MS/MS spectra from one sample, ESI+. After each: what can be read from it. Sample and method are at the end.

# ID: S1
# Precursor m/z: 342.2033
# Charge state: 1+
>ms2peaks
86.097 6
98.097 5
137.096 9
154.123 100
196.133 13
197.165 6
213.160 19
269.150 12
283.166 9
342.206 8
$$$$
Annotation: Likely formula C16H27N3O5 ([M+H]+, ion C16H28N3O5+). Retention 144 s.
Annotated peaks: 342.206 = C16H28N3O5+ (precursor); 283.166 = C14H23N2O4+; 269.150 = C13H21N2O4+; 213.160 = C11H21N2O2+; 197.165 = C11H21N2O+; 196.133 = C11H18NO2+; 154.123 = C9H16NO+; 137.096 = C9H13O+; 98.097 = C6H12N+; 86.097 = C5H12N+
Structure candidates for C16H27N3O5 [M+H]+, most likely first: CC(=O)NCC1(CC(=O)NC(CCC(N)=O)C(=O)O)CCCCC1 (in silico), p=0.11; other, p=0.89

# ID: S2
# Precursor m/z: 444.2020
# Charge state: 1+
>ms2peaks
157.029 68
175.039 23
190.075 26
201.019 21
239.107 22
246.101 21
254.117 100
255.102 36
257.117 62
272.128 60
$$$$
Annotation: Tentative composition C24H30NO7+. Retention 175 s.
Annotated peaks: 272.128 = C16H18NO3+; 257.117 = C16H17O3+; 255.102 = C16H15O3+; 254.117 = C16H16NO2+; 239.107 = C16H15O2+; 175.039 = C10H7O3+

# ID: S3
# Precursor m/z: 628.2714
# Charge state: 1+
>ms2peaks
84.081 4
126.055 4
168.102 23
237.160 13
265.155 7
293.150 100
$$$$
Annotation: Formula candidates: C28H42N3O13+ (100% of fragment height). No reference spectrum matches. Retention 182 s.

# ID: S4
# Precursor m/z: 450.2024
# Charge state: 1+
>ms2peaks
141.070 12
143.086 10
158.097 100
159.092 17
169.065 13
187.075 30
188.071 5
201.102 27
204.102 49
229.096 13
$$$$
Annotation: Tentative composition C25H28N3O5+. Retention 190 s.
Annotated peaks: 204.102 = C12H14NO2+; 201.102 = C12H13N2O+; 188.071 = C11H10NO2+; 187.075 = C12H11O2+; 169.065 = C12H9O+; 159.092 = C10H11N2+; 158.097 = C11H12N+; 143.086 = C11H11+; 141.070 = C11H9+

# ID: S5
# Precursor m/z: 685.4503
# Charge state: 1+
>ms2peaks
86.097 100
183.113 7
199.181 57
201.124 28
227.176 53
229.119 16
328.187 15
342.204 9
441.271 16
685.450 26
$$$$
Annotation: Likely formula C33H60N6O9 ([M+H]+, ion C33H61N6O9+). This scan alone may not settle the call. Retention 267 s.
Annotated peaks: 685.450 = C33H61N6O9+ (precursor); 441.271 = C21H37N4O6+; 342.204 = C16H28N3O5+; 328.187 = C15H26N3O5+; 227.176 = C12H23N2O2+; 201.124 = C9H17N2O3+; 199.181 = C11H23N2O+; 183.113 = C9H15N2O2+; 86.097 = C5H12N+

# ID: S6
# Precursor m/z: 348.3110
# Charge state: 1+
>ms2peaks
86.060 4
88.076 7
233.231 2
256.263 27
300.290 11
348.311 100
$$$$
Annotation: Tentative composition C19H42NO4+. Retention 287 s.
Annotated peaks: 348.311 = C19H42NO4+ (precursor); 300.290 = C18H38NO2+; 256.263 = C16H34NO+; 88.076 = C4H10NO+; 86.060 = C4H8NO+

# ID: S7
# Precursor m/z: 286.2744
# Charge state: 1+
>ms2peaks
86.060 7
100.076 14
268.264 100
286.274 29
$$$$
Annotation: Likely formula C17H35NO2 ([M+H]+, ion C17H36NO2+). Retention 291 s.
Annotated peaks: 286.274 = C17H36NO2+ (precursor); 268.264 = C17H34NO+; 100.076 = C5H10NO+; 86.060 = C4H8NO+

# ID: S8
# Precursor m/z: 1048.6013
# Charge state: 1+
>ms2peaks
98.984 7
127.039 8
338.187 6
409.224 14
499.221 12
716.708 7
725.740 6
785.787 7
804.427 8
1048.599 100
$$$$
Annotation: Likely formula C50H87N7O13S ([M+Na]+, ion C50H87N7NaO13S+). Another ion of the same compound would help confirm this. Retention 332 s.
Annotated peaks: 1048.599 = C50H87N7NaO13S+ (precursor); 127.039 = C6H7O3+

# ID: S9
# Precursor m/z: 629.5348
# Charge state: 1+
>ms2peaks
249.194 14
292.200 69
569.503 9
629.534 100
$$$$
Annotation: Tentative composition C36H70N4NaO3+. Retention 380 s.
Annotated peaks: 629.534 = C36H70N4NaO3+ (precursor); 569.503 = C35H66N2NaO2+; 292.200 = C14H27N3NaO2+; 249.194 = C13H26N2NaO+

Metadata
Organism: Bacillus subtilis
Mass spectrometer: Q Exactive
Data set: Bacillus-Fungus interaction IV
